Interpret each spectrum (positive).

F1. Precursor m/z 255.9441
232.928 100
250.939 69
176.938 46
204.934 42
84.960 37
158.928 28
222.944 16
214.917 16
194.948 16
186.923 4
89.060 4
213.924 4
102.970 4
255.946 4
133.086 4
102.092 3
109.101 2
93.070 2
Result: Likely inorganic or metal-containing ion. tR 2.7 min.

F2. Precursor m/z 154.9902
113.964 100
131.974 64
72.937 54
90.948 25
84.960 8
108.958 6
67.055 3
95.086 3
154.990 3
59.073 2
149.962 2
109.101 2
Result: Likely inorganic or metal-containing ion. tR 2.7 min.

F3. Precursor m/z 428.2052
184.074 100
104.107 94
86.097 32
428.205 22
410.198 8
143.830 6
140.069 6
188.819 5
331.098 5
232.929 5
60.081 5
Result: Probably LPC 9:1;O2, C17H34NO9P, as [M+H]+. tR 2.7 min.
Peak assignments: 60.081 C3H10N+ | 86.097 C5H12N+ | 104.107 C5H14NO+ | 184.074 C5H15NO4P+ | 428.205 precursor

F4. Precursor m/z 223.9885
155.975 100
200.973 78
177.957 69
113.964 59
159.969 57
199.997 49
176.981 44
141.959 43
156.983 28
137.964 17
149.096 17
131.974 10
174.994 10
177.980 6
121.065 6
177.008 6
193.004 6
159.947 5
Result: Likely inorganic or metal-containing ion. tR 2.7 min.

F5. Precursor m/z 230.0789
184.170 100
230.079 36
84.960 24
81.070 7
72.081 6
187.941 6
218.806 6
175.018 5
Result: The ion is C11H13NNaO3+. This ion alone may not settle the call. Some main peaks are unassigned, so the spectrum may be mixed. tR 2.7 min.

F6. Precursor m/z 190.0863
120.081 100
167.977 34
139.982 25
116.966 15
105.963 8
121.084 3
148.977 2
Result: Tentatively N-acetylphenylalanine, CC(=O)NC(Cc1ccccc1)C(=O)O (C11H13NO3, [M+H-H2O]+). Class: Carboxylic acids and derivatives. tR 2.7 min.
Peak assignments: 120.081 C8H10N+
Structure candidates, most likely first: N-acetylphenylalanine, CC(=O)NC(Cc1ccccc1)C(=O)O as [M+H-H2O]+ 0.59 | 4-benzyl-2-methyl-4H-1,3-oxazol-5-one, CC1=NC(Cc2ccccc2)C(=O)O1 as [M+H]+ 0.07 | something else 0.34

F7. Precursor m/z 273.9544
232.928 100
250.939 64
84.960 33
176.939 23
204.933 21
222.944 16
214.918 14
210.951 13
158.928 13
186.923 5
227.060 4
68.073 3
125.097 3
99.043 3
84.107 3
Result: Likely inorganic or metal-containing ion. tR 2.7 min.

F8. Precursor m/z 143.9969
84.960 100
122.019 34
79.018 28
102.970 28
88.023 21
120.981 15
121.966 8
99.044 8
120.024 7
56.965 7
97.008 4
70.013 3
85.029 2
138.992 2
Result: Likely inorganic or metal-containing ion. A better scan would help confirm this. tR 2.7 min.

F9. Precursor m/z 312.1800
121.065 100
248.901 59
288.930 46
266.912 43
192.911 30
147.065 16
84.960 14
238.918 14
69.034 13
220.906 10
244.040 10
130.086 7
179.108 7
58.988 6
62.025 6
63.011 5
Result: Best ion formula, uncertain: C16H26NO5+. This ion alone may not settle the call. Some main peaks are unassigned, so the spectrum may be mixed. tR 2.7 min.

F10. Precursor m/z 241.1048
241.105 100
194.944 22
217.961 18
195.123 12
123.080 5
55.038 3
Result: The ion is C10H18NaO5+. This ion alone may not settle the call. tR 2.7 min.

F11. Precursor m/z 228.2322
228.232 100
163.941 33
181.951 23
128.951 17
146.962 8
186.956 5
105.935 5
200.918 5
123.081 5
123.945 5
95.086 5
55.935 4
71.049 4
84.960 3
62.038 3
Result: Likely inorganic or metal-containing ion. tR 2.8 min.

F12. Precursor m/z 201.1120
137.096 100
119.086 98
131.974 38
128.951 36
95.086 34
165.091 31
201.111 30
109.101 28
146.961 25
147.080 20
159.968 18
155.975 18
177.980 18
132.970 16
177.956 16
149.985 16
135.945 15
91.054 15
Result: Ion C10H17O4+, likely [M+H]+ of C10H16O4; structure open. tR 2.8 min.
Peak assignments: 91.054 C7H7+ | 95.086 C7H11+ | 109.101 C8H13+ | 119.086 C9H11+ | 137.096 C9H13O+ | 147.080 C10H11O+ | 165.091 C10H13O2+ | 201.111 precursor

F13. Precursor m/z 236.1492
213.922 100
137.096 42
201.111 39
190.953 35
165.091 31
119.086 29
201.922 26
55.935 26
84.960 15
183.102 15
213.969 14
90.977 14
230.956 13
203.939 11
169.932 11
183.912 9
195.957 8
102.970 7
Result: The ion is C10H22NO5+. A better scan would help confirm this. Some main peaks are unassigned, so the spectrum may be mixed. tR 2.8 min.

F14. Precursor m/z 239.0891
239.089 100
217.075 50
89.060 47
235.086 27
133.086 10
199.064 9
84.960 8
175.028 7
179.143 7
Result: Best ion formula, uncertain: C10H16NaO5+. A better scan would help confirm this. tR 2.8 min.

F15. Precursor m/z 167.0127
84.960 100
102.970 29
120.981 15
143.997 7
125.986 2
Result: Likely inorganic or metal-containing ion. tR 2.8 min.

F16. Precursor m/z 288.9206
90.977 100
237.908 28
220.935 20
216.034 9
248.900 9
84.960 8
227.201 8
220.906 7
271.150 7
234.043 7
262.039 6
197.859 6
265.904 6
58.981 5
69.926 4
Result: Likely inorganic or metal-containing ion. tR 2.8 min.

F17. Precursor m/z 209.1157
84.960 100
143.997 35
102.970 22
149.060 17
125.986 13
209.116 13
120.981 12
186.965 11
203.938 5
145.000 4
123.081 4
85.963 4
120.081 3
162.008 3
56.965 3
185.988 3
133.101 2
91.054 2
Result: Best ion formula, uncertain: C10H18NaO3+. This spectrum alone may not be enough to confirm it. Some main peaks are unassigned, so the spectrum may be mixed. tR 2.8 min.

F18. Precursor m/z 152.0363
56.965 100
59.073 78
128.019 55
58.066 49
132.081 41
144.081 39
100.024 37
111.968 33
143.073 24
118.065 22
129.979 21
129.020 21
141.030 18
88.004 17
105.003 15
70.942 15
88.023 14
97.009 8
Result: Low-mass fragments fit 58.066 C3H8N+. tR 2.8 min.

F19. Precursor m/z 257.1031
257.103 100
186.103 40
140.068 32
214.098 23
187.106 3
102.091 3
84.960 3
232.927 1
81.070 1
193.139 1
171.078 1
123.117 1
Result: Likely Lumiflavin, Cc1cc2nc3c(O)nc(=O)nc-3n(C)c2cc1C (C13H12N4O2, [M+H]+). Class: Pteridines and derivatives. tR 2.8 min.
Peak assignments: 186.103 C11H12N3+ | 214.098 C12H12N3O+ | 257.103 precursor
Structure candidates for C13H12N4O2 [M+H]+, most likely first: Lumiflavin, Cc1cc2nc3c(O)nc(=O)nc-3n(C)c2cc1C 0.81 | something else 0.19

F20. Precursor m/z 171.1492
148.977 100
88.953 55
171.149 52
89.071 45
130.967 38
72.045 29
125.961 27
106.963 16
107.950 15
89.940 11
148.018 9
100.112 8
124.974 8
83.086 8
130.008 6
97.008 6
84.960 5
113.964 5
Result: Best ion formula, uncertain: C9H19N2O+. Some main peaks are unassigned, so the spectrum may be mixed. tR 2.8 min.

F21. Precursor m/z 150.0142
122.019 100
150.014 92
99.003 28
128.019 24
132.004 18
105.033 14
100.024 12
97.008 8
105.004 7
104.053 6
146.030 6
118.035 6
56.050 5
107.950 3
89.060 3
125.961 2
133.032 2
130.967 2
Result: Neutral losses: H2O to 132.004, CO to 122.019. tR 2.8 min.

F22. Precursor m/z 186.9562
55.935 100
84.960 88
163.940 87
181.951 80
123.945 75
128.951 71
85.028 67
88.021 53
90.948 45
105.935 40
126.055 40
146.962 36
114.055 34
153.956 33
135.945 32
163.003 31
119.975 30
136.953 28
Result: Likely inorganic or metal-containing ion. tR 2.8 min.

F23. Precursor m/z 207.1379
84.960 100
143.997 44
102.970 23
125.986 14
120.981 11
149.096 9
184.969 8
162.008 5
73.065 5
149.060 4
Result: Best ion formula, uncertain: C13H19O2+. This spectrum alone may not be enough to confirm it. Some main peaks are unassigned, so the spectrum may be mixed. tR 2.9 min.

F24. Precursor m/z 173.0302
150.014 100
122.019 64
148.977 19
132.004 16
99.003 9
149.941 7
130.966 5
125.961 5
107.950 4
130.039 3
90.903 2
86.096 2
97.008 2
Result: Likely inorganic or metal-containing ion. A better scan would help confirm this. tR 2.9 min.

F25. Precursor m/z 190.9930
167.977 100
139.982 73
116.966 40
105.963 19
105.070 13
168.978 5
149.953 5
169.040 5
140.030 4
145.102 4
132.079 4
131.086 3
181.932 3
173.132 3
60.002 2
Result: Likely inorganic or metal-containing ion. tR 2.9 min.
